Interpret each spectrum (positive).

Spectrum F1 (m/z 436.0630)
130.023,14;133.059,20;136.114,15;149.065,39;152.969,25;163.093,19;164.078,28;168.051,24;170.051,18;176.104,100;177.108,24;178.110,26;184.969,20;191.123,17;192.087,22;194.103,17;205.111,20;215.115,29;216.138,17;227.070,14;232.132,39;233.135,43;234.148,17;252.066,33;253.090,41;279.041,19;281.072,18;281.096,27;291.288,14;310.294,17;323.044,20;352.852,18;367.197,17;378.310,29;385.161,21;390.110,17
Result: By mass alone: 136.114 C9H14N+. Ranked ion formulas (unconfirmed): C18H18N3O6S2+ (score 0.17, explains 85%). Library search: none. Eluted at 4.8 min.

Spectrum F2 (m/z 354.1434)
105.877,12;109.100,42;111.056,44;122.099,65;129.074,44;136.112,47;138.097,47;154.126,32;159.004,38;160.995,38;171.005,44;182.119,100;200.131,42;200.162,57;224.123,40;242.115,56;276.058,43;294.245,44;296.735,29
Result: By mass alone: 122.099 C8H12N+, 111.056 C5H7N2O+. Formula: undetermined. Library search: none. Eluted at 6.0 min.

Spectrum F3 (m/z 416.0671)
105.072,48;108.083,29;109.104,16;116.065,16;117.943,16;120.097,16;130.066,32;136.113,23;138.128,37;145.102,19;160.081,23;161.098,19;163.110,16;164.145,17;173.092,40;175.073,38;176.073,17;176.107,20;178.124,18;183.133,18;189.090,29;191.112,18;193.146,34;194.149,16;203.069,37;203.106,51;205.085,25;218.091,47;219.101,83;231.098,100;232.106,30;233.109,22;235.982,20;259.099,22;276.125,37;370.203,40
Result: By mass alone: 164.145 C11H18N+, 136.113 C9H14N+, 108.083 C7H10N+. Formula: undetermined. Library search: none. Eluted at 4.9 min.

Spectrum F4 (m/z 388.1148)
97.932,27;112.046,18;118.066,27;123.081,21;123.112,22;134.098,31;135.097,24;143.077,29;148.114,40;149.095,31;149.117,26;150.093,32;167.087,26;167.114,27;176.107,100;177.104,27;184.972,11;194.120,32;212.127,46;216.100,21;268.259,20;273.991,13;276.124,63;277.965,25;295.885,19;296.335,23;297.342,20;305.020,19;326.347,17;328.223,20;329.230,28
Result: By mass alone: 149.117 C7H17O3+, 118.066 C8H8N+. Formula: undetermined. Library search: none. Eluted at 6.8 min.

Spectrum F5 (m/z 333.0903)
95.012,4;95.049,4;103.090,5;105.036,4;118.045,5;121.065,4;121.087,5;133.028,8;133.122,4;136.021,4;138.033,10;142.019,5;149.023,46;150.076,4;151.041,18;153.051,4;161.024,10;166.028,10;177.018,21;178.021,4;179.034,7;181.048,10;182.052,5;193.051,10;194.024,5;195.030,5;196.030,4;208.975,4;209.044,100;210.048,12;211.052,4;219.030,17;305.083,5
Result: Ranked ion formulas (unconfirmed): C16H17N2O4S+ (score 0.38, explains 97%). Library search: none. Eluted at 4.4 min.

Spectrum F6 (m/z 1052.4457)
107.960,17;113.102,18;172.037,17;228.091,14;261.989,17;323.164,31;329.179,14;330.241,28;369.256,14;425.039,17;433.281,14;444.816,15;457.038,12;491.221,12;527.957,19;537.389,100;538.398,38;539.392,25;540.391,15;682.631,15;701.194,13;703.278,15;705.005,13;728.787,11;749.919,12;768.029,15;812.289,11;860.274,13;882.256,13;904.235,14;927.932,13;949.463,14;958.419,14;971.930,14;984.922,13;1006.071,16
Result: Best ion formula, uncertain: C64H63N5NaO8+. Another ion of the same compound would help confirm this. Much of the strong signal is not assigned to this ion. Eluted at 5.7 min.

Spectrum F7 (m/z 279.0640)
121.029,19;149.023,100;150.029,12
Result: Ranked ion formulas (unconfirmed): C9H15N2O6S+ (score 0.17, explains 67%). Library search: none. Eluted at 6.3 min.

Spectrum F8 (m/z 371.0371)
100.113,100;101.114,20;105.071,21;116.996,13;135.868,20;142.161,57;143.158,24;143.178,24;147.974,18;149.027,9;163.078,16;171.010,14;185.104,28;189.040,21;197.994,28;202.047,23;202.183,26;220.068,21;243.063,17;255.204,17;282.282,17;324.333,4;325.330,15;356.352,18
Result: By mass alone: 142.161 C9H20N+, 100.113 C6H14N+. Formula: undetermined. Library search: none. Eluted at 6.1 min.

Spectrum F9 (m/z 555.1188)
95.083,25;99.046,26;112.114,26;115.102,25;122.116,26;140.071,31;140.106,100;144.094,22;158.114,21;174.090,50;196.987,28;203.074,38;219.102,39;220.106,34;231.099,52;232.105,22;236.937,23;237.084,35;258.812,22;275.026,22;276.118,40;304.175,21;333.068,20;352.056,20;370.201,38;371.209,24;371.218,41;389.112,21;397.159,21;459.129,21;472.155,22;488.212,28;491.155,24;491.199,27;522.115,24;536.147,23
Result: By mass alone: 112.114 C7H14N+, 99.046 C5H7O2+. Formula: undetermined. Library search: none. Eluted at 4.9 min.

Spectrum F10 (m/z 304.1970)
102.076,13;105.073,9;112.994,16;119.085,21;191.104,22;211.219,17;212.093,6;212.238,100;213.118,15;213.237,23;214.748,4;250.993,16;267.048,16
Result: Ranked ion formulas (unconfirmed): C15H30NO3S+ (score 0.16, explains 46%). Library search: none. Eluted at 5.6 min.

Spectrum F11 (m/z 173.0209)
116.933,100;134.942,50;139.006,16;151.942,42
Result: Best ion formula, uncertain: C3H10O6P+. Much of the strong signal is not assigned to this ion. Eluted at 1.5 min.

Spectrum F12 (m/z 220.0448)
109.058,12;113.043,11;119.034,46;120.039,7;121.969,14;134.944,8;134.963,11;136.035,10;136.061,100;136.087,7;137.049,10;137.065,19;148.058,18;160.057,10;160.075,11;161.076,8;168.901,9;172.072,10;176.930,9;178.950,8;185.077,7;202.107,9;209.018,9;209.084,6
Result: Ranked ion formulas (unconfirmed): C7H10NO7+ (score 0.13, explains 31%). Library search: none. Eluted at 2.2 min.

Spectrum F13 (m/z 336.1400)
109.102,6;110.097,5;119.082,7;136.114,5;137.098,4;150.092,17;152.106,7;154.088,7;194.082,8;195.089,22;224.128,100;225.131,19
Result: By mass alone: 154.088 C8H12NO2+. Ranked ion formulas (unconfirmed): C12H22N3O8+ (score 0.14, explains 88%). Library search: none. Eluted at 7.1 min.

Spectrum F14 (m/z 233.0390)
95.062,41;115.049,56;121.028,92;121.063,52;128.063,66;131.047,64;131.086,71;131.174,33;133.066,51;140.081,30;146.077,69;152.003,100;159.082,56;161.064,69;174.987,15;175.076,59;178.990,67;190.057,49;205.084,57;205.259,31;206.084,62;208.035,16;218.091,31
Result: By mass alone: 95.062 C5H7N2+. Ranked ion formulas (unconfirmed): C10H14ClO2S+ (score 0.12, explains 39%). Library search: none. Eluted at 5.6 min.

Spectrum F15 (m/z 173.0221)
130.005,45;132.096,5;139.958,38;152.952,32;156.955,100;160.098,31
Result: Best ion formula, uncertain: C10H5O3+. Another ion of the same compound would help confirm this. Much of the strong signal is not assigned to this ion. Eluted at 4.1 min.

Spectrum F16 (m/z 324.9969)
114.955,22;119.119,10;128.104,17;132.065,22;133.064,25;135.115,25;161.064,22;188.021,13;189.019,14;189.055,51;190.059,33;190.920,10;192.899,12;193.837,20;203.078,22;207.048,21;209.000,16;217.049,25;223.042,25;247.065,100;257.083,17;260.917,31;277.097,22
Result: By mass alone: 119.119 C5H15N2O+. Formula: undetermined. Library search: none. Eluted at 5.0 min.

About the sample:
Instrument: maXis
Sample: material: natural product library compound MLS001048954; method: Bruker maXis qTOF, positive ESI, C18 reversed phase LC-MS/MS; run type: standard
Study: NIH Natural Products Library
